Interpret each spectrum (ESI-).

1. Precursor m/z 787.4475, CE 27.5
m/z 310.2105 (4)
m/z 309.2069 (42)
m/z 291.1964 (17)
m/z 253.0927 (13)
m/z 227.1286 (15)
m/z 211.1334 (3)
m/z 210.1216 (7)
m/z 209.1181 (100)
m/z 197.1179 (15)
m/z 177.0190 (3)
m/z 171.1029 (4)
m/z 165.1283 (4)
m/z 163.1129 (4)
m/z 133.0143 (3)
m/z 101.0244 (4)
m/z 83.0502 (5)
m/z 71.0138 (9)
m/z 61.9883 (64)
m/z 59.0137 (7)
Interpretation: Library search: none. No confident formula. By mass alone: 83.0502 C5H7O-, 71.0138 C3H3O2-, 59.0137 C2H3O2-.

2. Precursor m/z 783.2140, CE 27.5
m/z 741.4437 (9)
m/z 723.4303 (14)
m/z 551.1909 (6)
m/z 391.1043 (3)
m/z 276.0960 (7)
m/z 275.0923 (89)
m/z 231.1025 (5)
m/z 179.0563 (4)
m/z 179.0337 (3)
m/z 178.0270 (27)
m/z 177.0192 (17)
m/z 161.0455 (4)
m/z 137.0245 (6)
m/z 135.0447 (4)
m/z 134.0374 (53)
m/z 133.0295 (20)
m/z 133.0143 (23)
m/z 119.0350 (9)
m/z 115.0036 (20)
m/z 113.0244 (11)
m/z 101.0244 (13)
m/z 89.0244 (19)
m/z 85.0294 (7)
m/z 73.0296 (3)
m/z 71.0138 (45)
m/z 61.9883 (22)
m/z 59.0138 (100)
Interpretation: Ion formula probably C38H39O18-. Estimated probability 0.83.
Annotated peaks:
- 275.0923 C15H15O5-
- 231.1025 C14H15O3-
- 178.0270 C9H6O4-•
- 177.0192 C9H5O4-
- 137.0245 C7H5O3-
- 134.0374 C8H6O2-•
- 133.0295 C8H5O2-
- 133.0143 C4H5O5-
- 119.0350 C4H7O4-
- 115.0036 C4H3O4-
- 113.0244 C5H5O3-
- 101.0244 C4H5O3-
- 89.0244 C3H5O3-
- 85.0294 C4H5O2-
- 71.0138 C3H3O2-
- 59.0138 C2H3O2-

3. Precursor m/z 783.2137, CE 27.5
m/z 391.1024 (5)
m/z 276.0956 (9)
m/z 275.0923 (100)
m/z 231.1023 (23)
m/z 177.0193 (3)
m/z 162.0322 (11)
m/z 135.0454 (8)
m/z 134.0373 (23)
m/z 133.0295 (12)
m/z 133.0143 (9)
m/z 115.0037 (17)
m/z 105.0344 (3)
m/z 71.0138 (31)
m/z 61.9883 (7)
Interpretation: Ion formula probably C38H39O18-.

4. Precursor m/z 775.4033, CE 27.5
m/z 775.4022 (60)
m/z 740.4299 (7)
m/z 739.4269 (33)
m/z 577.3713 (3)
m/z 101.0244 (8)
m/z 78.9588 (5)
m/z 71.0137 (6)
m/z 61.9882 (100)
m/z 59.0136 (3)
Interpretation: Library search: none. No confident formula. Losses from the precursor: HCl to 739.4269. By mass alone: 101.0244 C4H5O3-, 71.0137 C3H3O2-.

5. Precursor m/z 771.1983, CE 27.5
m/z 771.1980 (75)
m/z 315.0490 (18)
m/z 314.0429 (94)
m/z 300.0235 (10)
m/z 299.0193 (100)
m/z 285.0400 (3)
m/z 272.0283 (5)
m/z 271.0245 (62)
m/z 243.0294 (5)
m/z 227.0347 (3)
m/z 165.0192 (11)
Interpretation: Likely formula C33H40O21 ([M-H]-, ion C33H39O21-).

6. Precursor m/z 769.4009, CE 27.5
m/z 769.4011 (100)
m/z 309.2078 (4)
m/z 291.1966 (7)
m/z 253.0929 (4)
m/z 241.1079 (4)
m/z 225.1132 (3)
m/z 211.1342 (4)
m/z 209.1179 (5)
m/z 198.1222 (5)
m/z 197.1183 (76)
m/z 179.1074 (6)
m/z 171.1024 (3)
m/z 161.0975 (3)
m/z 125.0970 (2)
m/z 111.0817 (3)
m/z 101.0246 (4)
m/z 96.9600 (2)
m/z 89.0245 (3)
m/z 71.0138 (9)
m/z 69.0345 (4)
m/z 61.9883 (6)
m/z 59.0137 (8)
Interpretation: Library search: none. No confident formula. By mass alone: 101.0246 C4H5O3-, 71.0138 C3H3O2-, 69.0345 C4H5O-, 59.0137 C2H3O2-.

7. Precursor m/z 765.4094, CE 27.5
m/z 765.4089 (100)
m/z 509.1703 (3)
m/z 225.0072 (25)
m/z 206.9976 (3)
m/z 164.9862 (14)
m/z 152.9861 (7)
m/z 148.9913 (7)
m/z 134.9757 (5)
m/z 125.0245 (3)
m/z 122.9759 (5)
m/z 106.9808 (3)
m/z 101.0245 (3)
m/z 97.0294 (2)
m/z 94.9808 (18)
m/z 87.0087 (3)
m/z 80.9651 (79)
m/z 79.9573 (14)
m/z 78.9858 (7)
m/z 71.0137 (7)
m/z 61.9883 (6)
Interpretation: Ion formula probably C37H65O14S-. Estimated probability 0.50.
Annotated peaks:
- 765.4089 precursor
- 225.0072 C6H9O7S-
- 206.9976 C6H7O6S-
- 164.9862 C4H5O5S-
- 152.9861 C3H5O5S-
- 148.9913 C4H5O4S-
- 134.9757 C3H3O4S-
- 125.0245 C6H5O3-
- 122.9759 C2H3O4S-
- 94.9808 CH3O3S-
- 80.9651 HO3S-
- 78.9858 CH3O2S-
- 71.0137 C3H3O2-

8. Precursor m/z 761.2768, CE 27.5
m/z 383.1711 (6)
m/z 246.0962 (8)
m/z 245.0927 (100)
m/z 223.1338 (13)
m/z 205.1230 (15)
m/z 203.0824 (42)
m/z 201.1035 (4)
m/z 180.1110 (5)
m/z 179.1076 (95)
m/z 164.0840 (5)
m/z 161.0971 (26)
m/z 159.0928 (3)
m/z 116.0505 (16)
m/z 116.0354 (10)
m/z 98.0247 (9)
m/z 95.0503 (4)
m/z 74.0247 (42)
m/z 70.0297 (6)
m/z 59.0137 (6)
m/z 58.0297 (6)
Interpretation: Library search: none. No confident formula. By mass alone: 116.0505 C8H6N-, 116.0354 C4H6NO3-, 98.0247 C4H4NO2-, 74.0247 C2H4NO2-, 70.0297 C3H4NO-, 59.0137 C2H3O2-, 58.0297 C2H4NO-. Possible markers: 74.0247 (glycinate).

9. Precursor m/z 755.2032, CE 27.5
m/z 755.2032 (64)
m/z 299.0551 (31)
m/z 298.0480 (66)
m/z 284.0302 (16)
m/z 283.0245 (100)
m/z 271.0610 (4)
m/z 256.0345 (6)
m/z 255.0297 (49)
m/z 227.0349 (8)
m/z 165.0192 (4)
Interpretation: Likely formula C33H40O20 ([M-H]-, ion C33H39O20-).

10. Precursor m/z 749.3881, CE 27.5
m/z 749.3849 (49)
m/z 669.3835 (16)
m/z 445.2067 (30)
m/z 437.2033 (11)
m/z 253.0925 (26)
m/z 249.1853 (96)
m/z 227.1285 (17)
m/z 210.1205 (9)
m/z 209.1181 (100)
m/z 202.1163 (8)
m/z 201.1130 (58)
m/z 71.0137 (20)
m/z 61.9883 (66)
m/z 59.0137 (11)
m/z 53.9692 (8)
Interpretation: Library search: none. No confident formula. By mass alone: 71.0137 C3H3O2-, 59.0137 C2H3O2-.

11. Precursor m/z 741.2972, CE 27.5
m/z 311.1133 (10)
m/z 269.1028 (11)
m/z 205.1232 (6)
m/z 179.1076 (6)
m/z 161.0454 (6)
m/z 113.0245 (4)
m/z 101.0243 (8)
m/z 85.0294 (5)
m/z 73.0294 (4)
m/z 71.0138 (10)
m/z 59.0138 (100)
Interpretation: Ion formula probably C35H49O17-. Estimated probability 0.66.
Annotated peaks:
- 205.1232 C13H17O2-
- 179.1076 C11H15O2-
- 161.0454 C6H9O5-
- 101.0243 C4H5O3-
- 85.0294 C4H5O2-
- 73.0294 C3H5O2-
- 71.0138 C3H3O2-
- 59.0138 C2H3O2-

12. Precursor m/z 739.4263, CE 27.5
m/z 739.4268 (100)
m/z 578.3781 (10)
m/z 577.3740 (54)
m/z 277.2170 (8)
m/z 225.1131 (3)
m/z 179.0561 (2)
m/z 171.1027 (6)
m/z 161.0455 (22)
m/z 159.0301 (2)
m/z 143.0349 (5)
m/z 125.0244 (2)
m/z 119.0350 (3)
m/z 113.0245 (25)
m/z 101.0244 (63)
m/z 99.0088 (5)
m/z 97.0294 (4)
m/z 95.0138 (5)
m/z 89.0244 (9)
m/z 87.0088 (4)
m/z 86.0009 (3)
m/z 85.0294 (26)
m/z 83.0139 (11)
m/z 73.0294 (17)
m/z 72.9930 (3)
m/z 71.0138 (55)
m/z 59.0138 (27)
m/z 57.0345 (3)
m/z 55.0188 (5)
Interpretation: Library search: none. No confident formula. Losses from the precursor: C6H10O5 to 577.3740. By mass alone: 113.0245 C5H5O3-, 101.0244 C4H5O3-, 99.0088 C4H3O3-, 97.0294 C5H5O2-, 95.0138 C5H3O2-, 89.0244 C3H5O3-, 87.0088 C3H3O3-, 85.0294 C4H5O2-, 83.0139 C4H3O2-, 73.0294 C3H5O2-, 71.0138 C3H3O2-, 59.0138 C2H3O2-, 55.0188 C3H3O-. Possible markers: 113.0245 (hexuronic acid or hexose fragment).

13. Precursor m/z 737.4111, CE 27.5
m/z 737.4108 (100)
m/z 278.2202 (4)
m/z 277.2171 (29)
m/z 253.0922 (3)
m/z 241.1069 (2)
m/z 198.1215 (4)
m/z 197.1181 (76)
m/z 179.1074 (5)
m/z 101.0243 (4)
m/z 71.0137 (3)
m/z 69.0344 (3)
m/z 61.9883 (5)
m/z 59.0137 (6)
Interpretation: Likely formula C39H62O13 ([M-H]-, ion C39H61O13-). Estimated probability 0.77.
Annotated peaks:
- 737.4108 precursor
- 197.1181 C11H17O3-
- 179.1074 C11H15O2-
- 101.0243 C4H5O3-
- 71.0137 C3H3O2-
- 59.0137 C2H3O2-

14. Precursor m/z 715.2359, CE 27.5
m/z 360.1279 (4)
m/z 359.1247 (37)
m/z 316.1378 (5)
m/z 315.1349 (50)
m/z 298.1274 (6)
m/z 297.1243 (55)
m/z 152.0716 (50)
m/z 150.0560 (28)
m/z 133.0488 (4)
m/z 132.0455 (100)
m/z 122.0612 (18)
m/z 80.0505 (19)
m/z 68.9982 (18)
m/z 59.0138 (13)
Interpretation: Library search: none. No confident formula. By mass alone: 152.0716 C8H10NO2-, 150.0560 C8H8NO2-, 132.0455 C8H6NO-, 122.0612 C7H8NO-, 80.0505 C5H6N-, 59.0138 C2H3O2-.

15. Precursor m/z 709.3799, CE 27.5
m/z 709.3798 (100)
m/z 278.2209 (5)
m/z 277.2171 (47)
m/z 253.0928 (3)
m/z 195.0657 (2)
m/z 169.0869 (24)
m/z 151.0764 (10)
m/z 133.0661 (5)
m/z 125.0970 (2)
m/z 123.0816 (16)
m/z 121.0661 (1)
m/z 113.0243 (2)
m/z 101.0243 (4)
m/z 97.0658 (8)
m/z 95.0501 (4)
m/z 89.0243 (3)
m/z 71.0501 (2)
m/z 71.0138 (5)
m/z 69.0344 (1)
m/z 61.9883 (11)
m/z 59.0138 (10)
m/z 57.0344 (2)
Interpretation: Ion formula probably C37H57O13-. Estimated probability 0.66.
Annotated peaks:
- 709.3798 precursor
- 253.0928 C9H17O8-
- 169.0869 C9H13O3-
- 151.0764 C9H11O2-
- 133.0661 C9H9O-
- 125.0970 C8H13O-
- 123.0816 C8H11O-
- 113.0243 C5H5O3-
- 101.0243 C4H5O3-
- 97.0658 C6H9O-
- 95.0501 C6H7O-
- 89.0243 C3H5O3-
- 71.0501 C4H7O-
- 71.0138 C3H3O2-
- 59.0138 C2H3O2-
- 57.0344 C3H5O-

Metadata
Study organism: Solanum nigrum
MS platform: Q Exactive
Title: Reference metabolome of Solanum nigrum, several tissues, redundant spectra removed
